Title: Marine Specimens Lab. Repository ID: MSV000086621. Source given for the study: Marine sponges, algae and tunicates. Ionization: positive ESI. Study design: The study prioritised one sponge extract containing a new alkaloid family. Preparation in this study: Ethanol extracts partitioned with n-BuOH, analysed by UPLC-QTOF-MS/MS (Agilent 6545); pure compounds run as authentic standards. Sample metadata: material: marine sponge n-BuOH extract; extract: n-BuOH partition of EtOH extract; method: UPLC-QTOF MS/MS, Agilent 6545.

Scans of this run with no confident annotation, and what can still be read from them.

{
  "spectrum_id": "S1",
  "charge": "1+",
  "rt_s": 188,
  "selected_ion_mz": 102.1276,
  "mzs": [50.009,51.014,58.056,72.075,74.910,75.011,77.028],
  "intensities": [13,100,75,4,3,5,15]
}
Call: Ion formula probably C6H16N+. Much of the strong signal is not assigned to this ion.

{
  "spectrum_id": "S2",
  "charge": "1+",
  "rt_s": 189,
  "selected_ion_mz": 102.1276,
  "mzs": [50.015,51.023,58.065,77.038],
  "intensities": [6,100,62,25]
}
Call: C6H16N+; most likely C6H15N as [M+H]+. No structure assigned.

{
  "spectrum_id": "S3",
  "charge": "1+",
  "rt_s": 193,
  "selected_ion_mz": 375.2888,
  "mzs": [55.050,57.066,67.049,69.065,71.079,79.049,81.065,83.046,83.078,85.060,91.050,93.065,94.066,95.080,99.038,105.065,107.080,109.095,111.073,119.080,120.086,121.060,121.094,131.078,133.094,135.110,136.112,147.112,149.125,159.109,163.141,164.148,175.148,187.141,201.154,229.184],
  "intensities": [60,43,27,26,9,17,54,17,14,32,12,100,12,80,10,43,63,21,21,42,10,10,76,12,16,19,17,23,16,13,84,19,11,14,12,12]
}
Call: Ion formula probably C24H39O3+. Much of the strong signal is not assigned to this ion.

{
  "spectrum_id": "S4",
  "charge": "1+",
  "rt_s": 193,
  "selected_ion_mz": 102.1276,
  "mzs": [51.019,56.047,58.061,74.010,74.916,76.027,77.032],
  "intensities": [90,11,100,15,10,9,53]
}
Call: Ion formula probably C6H16N+. Much of the strong signal is not assigned to this ion.

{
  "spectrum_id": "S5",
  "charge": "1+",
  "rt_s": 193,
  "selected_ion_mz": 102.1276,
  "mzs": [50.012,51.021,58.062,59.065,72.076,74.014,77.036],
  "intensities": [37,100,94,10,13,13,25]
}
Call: Composition C6H16N+; not identified further. A better scan would help confirm this. Much of the strong signal is not assigned to this ion.

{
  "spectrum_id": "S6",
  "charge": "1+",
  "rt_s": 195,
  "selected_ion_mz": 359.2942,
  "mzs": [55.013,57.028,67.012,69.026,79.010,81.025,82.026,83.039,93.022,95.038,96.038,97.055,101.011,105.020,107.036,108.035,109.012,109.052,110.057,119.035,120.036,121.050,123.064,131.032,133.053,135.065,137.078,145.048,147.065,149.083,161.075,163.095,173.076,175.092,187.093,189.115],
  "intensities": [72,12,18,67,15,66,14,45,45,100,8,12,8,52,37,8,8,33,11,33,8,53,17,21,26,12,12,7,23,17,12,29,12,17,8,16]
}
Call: Composition C24H39O2+; not identified further. This ion alone may not settle the call. Much of the strong signal is not assigned to this ion.

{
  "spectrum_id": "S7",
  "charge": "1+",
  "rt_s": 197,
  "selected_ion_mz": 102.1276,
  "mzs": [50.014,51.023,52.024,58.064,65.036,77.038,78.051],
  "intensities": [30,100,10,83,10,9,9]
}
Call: C6H16N+; most likely C6H15N as [M+H]+. No structure assigned.

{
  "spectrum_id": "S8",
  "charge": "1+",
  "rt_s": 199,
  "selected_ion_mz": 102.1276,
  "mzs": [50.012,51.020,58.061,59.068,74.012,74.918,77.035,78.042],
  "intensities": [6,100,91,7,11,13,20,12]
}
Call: Composition C6H16N+; not identified further. A better scan would help confirm this. Much of the strong signal is not assigned to this ion.

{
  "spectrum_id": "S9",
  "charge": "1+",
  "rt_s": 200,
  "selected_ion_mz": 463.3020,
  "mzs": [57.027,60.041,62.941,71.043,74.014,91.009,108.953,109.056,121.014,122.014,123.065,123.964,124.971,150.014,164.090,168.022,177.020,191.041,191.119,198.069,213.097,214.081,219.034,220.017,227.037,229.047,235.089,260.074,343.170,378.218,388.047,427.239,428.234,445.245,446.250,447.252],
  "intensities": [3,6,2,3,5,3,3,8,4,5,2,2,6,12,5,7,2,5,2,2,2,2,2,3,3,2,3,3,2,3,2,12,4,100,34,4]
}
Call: Ion formula probably C27H43O6+. A better scan would help confirm this. Much of the strong signal is not assigned to this ion.

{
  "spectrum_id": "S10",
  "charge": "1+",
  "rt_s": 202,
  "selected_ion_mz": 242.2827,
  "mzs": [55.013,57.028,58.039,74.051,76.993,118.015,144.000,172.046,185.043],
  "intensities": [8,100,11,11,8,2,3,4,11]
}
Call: Ion formula probably C16H36N+. Much of the strong signal is not assigned to this ion.

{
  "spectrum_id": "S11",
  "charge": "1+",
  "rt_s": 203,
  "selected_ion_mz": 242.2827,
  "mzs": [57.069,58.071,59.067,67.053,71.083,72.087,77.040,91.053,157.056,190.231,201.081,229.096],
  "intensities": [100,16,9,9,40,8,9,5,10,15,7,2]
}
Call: Composition C16H36N+; not identified further. A better scan would help confirm this.
Peak assignments: 57.069 C4H9+

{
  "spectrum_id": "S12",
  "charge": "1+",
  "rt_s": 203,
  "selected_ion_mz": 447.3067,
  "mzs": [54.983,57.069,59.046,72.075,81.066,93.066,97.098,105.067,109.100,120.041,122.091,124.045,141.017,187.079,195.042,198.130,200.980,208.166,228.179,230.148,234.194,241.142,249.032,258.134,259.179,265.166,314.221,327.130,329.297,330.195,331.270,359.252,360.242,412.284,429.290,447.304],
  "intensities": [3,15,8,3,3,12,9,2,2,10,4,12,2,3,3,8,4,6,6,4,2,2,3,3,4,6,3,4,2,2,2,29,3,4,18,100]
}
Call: Ion formula probably C25H44NaO5+.

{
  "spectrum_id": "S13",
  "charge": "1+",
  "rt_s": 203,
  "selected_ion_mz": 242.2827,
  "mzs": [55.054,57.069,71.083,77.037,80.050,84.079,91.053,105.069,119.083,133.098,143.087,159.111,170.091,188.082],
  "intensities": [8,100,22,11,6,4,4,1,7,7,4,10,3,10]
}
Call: Composition C16H36N+; not identified further. Class: Organonitrogen compounds. A better scan would help confirm this.
Peak assignments: 57.069 C4H9+; 55.054 C4H7+

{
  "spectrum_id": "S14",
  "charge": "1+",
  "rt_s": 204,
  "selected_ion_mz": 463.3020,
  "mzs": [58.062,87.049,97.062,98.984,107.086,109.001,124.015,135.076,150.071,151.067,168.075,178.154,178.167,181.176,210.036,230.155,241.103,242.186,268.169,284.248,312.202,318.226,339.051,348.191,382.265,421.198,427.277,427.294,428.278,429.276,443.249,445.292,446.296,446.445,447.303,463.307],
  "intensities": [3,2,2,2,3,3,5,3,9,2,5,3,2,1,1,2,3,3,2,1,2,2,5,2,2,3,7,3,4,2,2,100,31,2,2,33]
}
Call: C27H43O6+; most likely C27H42O6 as [M+H]+. No structure assigned. A better scan would help confirm this.
Ranked candidates for C27H42O6 [M+H]+: C=CC(=C)CCC1(C)C(C)CC(OC)C23C(=CC(OC(=O)C(C)CC)CC12)C(OC)OC3O: 27%; something else: 73%
Peak assignments: 463.307 C27H43O6+ (precursor); 445.292 C27H41O5+ loss of H2O

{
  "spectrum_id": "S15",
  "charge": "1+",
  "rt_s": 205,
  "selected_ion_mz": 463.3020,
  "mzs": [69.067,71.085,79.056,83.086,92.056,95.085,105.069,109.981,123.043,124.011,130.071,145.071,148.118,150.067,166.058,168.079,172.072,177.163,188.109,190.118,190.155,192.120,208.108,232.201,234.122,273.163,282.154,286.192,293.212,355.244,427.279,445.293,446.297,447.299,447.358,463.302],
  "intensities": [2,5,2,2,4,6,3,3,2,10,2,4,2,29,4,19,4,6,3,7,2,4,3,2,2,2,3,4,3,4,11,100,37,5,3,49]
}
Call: Ion formula probably C27H43O6+. A better scan would help confirm this.
Ranked candidates for C27H42O6 [M+H]+: C=CC(=C)CCC1(C)C(C)CC(OC)C23C(=CC(OC(=O)C(C)CC)CC12)C(OC)OC3O: 27%; something else: 73%
Peak assignments: 463.302 C27H43O6+ (precursor); 445.293 C27H41O5+ loss of H2O; 177.163 C13H21+; 95.085 C7H11+; 71.085 C5H11+

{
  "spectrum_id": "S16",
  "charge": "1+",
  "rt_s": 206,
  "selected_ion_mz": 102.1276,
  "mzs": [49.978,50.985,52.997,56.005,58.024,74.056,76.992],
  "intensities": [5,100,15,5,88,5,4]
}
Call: Ion formula probably C6H16N+. Much of the strong signal is not assigned to this ion.
